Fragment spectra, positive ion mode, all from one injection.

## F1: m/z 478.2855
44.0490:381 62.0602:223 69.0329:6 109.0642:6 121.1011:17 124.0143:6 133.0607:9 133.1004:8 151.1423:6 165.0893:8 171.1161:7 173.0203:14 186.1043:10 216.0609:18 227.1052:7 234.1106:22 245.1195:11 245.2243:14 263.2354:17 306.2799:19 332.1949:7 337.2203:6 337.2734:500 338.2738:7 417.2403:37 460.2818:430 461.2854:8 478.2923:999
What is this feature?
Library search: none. No formula scored well. Fragments with one fitting formula: 62.0602 C2H8NO+, 44.0490 C2H6N+. Retention time: 6.9 min.

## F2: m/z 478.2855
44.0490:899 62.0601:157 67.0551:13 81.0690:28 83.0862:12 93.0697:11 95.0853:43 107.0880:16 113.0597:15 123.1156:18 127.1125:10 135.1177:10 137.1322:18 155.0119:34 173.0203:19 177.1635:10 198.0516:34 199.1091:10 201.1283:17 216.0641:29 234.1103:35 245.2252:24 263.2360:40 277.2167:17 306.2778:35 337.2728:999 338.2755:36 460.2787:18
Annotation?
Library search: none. No formula scored well. Fragments with one fitting formula: 62.0601 C2H8NO+, 44.0490 C2H6N+. Retention time: 6.9 min.

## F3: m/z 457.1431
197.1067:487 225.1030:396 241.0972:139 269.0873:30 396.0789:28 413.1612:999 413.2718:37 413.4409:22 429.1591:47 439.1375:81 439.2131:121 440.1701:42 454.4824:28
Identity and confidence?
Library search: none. Ranked ion formulas (unconfirmed): C15H31NaO12P+ 0.36. Retention time: 6.8 min.

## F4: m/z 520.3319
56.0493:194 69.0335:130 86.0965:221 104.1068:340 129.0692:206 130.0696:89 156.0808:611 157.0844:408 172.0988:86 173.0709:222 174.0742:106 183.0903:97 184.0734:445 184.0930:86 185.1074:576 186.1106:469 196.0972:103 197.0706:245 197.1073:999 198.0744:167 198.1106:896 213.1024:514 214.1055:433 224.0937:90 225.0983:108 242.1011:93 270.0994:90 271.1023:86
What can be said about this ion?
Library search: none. No formula scored well. Fragments with one fitting formula: 156.0808 C11H10N+, 129.0692 C10H9+, 104.1068 C5H14NO+, 86.0965 C5H12N+, 56.0493 C3H6N+. Often a marker: 104.1068 (choline); isomers are possible. Retention time: 6.9 min.

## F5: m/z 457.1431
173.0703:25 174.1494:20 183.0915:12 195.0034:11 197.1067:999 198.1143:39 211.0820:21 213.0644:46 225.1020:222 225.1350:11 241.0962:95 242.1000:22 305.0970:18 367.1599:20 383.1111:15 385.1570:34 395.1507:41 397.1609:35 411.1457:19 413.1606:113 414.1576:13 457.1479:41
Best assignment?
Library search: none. Ranked ion formulas (unconfirmed): C15H31NaO12P+ 0.21. Retention time: 6.8 min.

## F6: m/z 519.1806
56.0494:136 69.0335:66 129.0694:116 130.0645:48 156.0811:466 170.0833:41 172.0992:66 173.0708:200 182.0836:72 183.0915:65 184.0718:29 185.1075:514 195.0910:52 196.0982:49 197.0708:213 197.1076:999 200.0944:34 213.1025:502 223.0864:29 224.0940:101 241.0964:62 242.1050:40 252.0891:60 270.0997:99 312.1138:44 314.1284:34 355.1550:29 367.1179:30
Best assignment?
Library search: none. No formula scored well. Fragments with one fitting formula: 156.0811 C11H10N+, 129.0694 C10H9+, 56.0494 C3H6N+. Retention time: 6.9 min.

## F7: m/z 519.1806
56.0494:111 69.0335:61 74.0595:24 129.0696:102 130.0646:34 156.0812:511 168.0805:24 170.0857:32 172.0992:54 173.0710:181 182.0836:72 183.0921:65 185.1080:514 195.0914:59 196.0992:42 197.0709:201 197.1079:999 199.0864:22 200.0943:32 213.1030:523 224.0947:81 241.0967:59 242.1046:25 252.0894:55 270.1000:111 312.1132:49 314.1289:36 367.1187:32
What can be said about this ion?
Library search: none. No formula scored well. Fragments with one fitting formula: 156.0812 C11H10N+, 129.0696 C10H9+, 56.0494 C3H6N+. Retention time: 6.9 min.

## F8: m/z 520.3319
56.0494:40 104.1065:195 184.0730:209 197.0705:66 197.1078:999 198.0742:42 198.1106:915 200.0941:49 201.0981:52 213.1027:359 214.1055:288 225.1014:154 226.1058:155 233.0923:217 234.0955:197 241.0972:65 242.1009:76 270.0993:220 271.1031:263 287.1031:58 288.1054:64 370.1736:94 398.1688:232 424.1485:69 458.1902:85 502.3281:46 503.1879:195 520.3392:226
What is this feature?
Ion formula probably C22H50NO12+. This spectrum alone may not be enough to confirm it. Retention time: 6.9 min.

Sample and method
Organism or sample type: Penicillium atrosanguineum
MS platform: 6545 Q-TOF LC/MS
Preparation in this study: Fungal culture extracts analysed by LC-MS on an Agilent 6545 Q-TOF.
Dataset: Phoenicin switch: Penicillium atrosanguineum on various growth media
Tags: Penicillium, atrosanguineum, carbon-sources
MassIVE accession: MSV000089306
